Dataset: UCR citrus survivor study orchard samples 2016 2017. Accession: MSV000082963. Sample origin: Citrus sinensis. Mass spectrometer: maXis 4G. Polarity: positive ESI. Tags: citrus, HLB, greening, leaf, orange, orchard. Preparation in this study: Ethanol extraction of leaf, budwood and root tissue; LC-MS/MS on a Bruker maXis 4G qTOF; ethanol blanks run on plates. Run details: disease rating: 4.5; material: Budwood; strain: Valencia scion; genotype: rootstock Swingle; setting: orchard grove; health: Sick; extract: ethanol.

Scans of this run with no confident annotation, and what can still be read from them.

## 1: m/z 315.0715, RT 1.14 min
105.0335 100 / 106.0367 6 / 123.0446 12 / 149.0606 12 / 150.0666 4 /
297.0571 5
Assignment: Main product ions: 123.0446 C7H7O2+, 105.0335 C7H5O+. [M+H]+ of C13H14O9; best candidate, uncertain: 2-benzoyloxy-3,4,5-trihydroxyhexanedioic acid, O=C(OC(C(=O)O)C(O)C(O)C(O)C(=O)O)c1ccccc1.
Chance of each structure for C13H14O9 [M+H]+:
- 2-benzoyloxy-3,4,5-trihydroxyhexanedioic acid, O=C(OC(C(=O)O)C(O)C(O)C(O)C(=O)O)c1ccccc1 0.65
- none of these 0.35

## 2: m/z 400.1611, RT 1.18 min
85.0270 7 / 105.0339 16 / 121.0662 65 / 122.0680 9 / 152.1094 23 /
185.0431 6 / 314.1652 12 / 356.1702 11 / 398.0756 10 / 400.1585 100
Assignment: Losses from the precursor: CO2 to 356.1702. The ion is C18H26NO9+. This scan alone may not settle the call.

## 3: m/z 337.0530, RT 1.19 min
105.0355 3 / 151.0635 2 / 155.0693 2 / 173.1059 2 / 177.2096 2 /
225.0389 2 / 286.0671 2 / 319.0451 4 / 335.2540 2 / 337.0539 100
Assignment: Fragment formulas: 225.0389 C10H9O6+, 155.0693 C8H11O3+. Best ion formula, uncertain: C13H14NaO9+.

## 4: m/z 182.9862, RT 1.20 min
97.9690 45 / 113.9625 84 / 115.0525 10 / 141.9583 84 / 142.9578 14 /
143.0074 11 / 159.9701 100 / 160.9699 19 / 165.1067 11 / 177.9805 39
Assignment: Reads as inorganic or metal-containing ion.

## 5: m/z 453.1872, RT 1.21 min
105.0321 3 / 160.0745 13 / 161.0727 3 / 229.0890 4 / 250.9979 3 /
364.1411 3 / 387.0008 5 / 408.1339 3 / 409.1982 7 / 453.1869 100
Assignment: Losses from the precursor: CO2 to 409.1982. Best ion formula, uncertain: C21H29N2O9+. This scan alone may not settle the call.

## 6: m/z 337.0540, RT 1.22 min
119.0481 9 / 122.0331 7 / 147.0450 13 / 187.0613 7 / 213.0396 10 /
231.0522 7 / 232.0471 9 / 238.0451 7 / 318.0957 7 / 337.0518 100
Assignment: The ion is C13H14NaO9+. This ion alone may not settle the call.

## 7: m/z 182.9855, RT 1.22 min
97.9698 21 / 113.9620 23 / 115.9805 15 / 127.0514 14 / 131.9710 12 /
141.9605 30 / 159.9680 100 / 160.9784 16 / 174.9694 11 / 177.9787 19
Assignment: Reads as inorganic or metal-containing ion.

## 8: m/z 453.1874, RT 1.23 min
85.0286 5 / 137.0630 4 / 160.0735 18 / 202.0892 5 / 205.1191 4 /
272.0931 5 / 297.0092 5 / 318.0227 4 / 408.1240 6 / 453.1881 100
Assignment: Ion C21H29N2O9+, likely [M+H]+ of C21H28N2O9; structure open. This scan alone may not settle the call.

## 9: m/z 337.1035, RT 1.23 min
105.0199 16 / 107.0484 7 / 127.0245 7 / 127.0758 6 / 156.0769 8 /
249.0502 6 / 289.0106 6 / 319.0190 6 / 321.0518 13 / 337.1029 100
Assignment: Best ion formula, uncertain: C18H18NaO5+. This ion alone may not settle the call.

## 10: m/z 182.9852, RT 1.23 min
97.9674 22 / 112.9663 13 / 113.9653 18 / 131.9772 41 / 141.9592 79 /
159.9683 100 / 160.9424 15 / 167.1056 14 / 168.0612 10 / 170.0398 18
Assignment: Reads as inorganic or metal-containing ion.

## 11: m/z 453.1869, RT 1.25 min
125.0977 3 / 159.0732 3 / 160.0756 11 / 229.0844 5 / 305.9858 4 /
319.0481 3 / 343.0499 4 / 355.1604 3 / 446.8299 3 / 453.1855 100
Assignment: The ion is C21H29N2O9+. This scan alone may not settle the call.

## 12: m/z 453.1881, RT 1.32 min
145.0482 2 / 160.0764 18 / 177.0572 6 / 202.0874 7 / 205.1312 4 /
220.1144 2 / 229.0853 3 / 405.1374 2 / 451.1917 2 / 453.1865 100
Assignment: Ion C21H29N2O9+, likely [M+H]+ of C21H28N2O9; structure open. This scan alone may not settle the call.
Chance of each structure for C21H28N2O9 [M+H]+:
- CN(C)CCc1c[nH]c2ccc(OC3OC(COC(=O)CC(=O)O)C(O)C(O)C3O)cc12 (in silico) 0.10
- CN(C)CCc1c[nH]c2cccc(OC3OC(COC(=O)CC(=O)O)C(O)C(O)C3O)c12 (in silico) 0.05
- none of these 0.85

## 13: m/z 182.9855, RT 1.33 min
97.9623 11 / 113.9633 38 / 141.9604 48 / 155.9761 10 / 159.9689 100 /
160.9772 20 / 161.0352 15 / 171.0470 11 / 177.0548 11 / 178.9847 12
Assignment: Reads as inorganic or metal-containing ion.

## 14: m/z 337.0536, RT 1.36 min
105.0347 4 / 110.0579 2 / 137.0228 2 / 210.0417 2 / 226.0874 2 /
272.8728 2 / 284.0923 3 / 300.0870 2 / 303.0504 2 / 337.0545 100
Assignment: No confident formula. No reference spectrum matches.

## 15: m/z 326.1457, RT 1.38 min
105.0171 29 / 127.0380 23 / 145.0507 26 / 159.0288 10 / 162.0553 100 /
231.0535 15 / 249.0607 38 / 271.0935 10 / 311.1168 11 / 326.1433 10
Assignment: Best ion formula, uncertain: C12H24NO9+. This scan alone may not settle the call.

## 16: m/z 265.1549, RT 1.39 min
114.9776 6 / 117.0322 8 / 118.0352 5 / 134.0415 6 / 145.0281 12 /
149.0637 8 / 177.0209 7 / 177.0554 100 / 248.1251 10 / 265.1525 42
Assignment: [M+H]+ of C14H20N2O3; probably Feruloylputrescine, COc1cc(C=CC(=O)NCCCCN)ccc1O or a near isomer. This scan alone may not settle the call.
Chance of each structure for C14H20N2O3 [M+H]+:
- Feruloylputrescine, COc1cc(C=CC(=O)NCCCCN)ccc1O 0.38
- COc1ccc(C=CC(=O)NCCCCN)cc1O 0.17
- none of these 0.45

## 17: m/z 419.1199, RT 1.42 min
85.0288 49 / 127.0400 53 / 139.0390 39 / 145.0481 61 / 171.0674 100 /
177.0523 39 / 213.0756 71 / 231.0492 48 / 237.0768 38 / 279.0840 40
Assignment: Fragments: 279.0840 C14H15O6+, 231.0492 C9H11O7+, 213.0756 C10H13O5+, 145.0481 C6H9O4+, 127.0400 C6H7O3+, 85.0288 C4H5O2+. Ion C17H23O12+, likely [M+H]+ of C17H22O12; structure open. Class: Organooxygen compounds.
Chance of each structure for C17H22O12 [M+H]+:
- COc1cc(OC2OC(COC(=O)CC(=O)O)C(O)C(O)C2O)cc(OC)c1O (in silico) 0.10
- COc1cc(OC2OC(COC(=O)CC(=O)O)C(O)C(O)C2O)cc(O)c1OC (in silico) 0.03
- none of these 0.87

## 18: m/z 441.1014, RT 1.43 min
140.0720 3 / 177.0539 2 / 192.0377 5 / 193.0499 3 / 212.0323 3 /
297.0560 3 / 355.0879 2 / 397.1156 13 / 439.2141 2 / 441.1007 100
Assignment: Best ion formula, uncertain: C17H22NaO12+. This scan alone may not settle the call.

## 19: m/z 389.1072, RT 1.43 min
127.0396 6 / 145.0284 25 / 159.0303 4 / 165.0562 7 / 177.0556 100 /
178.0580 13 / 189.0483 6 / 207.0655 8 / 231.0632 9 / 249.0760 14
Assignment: Best ion formula, uncertain: C16H21O11+. This ion alone may not settle the call.

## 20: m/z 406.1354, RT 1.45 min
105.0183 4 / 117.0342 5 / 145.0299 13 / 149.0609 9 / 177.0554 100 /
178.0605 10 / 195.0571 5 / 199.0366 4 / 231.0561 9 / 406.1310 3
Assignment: Ion C16H24NO11+, likely [M+NH4]+ of C16H20O11; structure open. This scan alone may not settle the call.

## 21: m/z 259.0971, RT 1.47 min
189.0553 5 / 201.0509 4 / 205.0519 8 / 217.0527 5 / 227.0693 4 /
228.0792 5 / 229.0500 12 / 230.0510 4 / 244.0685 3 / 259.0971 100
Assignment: Losses from the precursor: CH4O to 227.0693. The ion is C15H15O4+. This scan alone may not settle the call.

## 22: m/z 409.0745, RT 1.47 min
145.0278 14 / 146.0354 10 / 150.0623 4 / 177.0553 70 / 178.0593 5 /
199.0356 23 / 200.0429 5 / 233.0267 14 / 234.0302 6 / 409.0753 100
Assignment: Main product ions: 233.0267 C6H10NaO8+, 199.0356 C10H8NaO3+, 177.0553 C10H9O3+, 145.0278 C9H5O2+. Ion C16H18NaO11+, likely [M+Na]+ of C16H18O11; structure open.
Chance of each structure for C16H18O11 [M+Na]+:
- O-Feruloylgalactaric acid, COc1cc(C=CC(=O)OC(C(=O)O)C(O)C(O)C(O)C(=O)O)ccc1O 0.14
- none of these 0.86

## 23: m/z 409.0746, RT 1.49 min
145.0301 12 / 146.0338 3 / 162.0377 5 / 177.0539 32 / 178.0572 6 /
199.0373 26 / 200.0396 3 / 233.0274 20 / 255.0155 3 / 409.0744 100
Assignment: Likely O-Feruloylgalactaric acid, COc1cc(C=CC(=O)OC(C(=O)O)C(O)C(O)C(O)C(=O)O)ccc1O (C16H18O11, [M+Na]+). Class: Organooxygen compounds.
Chance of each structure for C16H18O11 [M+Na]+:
- O-Feruloylgalactaric acid, COc1cc(C=CC(=O)OC(C(=O)O)C(O)C(O)C(O)C(=O)O)ccc1O 0.81
- none of these 0.19

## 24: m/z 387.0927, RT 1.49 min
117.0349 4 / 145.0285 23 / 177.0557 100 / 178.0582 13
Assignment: Assigned ions: 177.0557 C10H9O3+, 145.0285 C9H5O2+. [M+H]+ of C16H18O11; best candidate, uncertain: O-Feruloylgalactaric acid, COc1cc(C=CC(=O)OC(C(=O)O)C(O)C(O)C(O)C(=O)O)ccc1O.
Chance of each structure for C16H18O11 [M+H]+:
- O-Feruloylgalactaric acid, COc1cc(C=CC(=O)OC(C(=O)O)C(O)C(O)C(O)C(=O)O)ccc1O 0.50
- none of these 0.50

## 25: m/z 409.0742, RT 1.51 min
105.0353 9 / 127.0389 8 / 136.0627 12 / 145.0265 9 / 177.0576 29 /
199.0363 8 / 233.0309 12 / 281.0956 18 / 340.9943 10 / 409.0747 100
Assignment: The ion is C16H18NaO11+. This scan alone may not settle the call.

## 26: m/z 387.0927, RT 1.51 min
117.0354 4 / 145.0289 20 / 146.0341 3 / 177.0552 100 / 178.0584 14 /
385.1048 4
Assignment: Ion C16H19O11+, likely [M+H]+ of C16H18O11; structure open. This scan alone may not settle the call.
Chance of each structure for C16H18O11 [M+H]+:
- O-Feruloylgalactaric acid, COc1cc(C=CC(=O)OC(C(=O)O)C(O)C(O)C(O)C(=O)O)ccc1O 0.26
- none of these 0.74

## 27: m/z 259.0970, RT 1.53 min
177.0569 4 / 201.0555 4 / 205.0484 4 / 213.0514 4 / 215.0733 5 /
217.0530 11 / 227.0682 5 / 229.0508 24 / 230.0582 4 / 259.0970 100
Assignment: The ion is C15H15O4+. This scan alone may not settle the call.
Chance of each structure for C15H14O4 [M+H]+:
- 5-Methoxyseselin, COc1cc2c(c3oc(=O)ccc13)C=CC(C)(C)O2 0.22
- 4-methoxy-8,8-dimethylpyrano[2,3-f]chromen-2-one, COc1cc(=O)oc2c3c(ccc12)OC(C)(C)C=C3 0.05
- Alloxanthoxyletin, COc1cc2oc(=O)ccc2c2c1C=CC(C)(C)O2 0.04
- Xanthoxyletin, COc1c2c(cc3oc(=O)ccc13)OC(C)(C)C=C2 0.04
- none of these 0.65

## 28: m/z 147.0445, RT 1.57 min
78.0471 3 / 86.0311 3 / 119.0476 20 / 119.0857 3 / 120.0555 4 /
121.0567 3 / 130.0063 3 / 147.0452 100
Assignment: Best ion formula, uncertain: C9H7O2+. May be an in-source fragment.

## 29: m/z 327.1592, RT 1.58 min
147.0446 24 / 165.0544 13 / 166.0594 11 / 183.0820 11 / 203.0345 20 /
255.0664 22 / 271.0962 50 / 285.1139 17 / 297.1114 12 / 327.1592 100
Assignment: Losses from the precursor: C3H6 to 285.1139, C4H8 to 271.0962. Peaks explained: 271.0962 C16H15O4+, 255.0664 C15H11O4+, 203.0345 C11H7O4+, 147.0446 C9H7O2+. Ion C20H23O4+, likely [M+H]+ of C20H22O4; structure open.
Chance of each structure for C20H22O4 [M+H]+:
- Dentatin, C=CC(C)(C)c1c2c(c(OC)c3ccc(=O)oc13)C=CC(C)(C)O2 0.32
- Pulverochromenol, CC(C)=CCc1c2c(cc3c(=O)cc(CO)oc13)C=CC(C)(C)O2 0.03
- none of these 0.65

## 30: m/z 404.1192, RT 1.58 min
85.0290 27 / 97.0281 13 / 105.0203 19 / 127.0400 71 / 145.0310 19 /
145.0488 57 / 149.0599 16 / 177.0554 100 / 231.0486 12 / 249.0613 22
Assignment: Fragment formulas: 177.0554 C10H9O3+, 127.0400 C6H7O3+. Ion C16H22NO11+, likely [M+NH4]+ of C16H18O11; structure open.
Chance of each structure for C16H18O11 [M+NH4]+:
- O-Feruloylgalactaric acid, COc1cc(C=CC(=O)OC(C(=O)O)C(O)C(O)C(O)C(=O)O)ccc1O 0.09
- O=C(O)CC(=O)OCC1OC(Oc2ccc(C(=O)O)cc2)C(O)C(O)C1O (in silico) 0.05
- O=C(O)CC(=O)OCC1OC(Oc2ccccc2C(=O)O)C(O)C(O)C1O (in silico) 0.04
- none of these 0.82
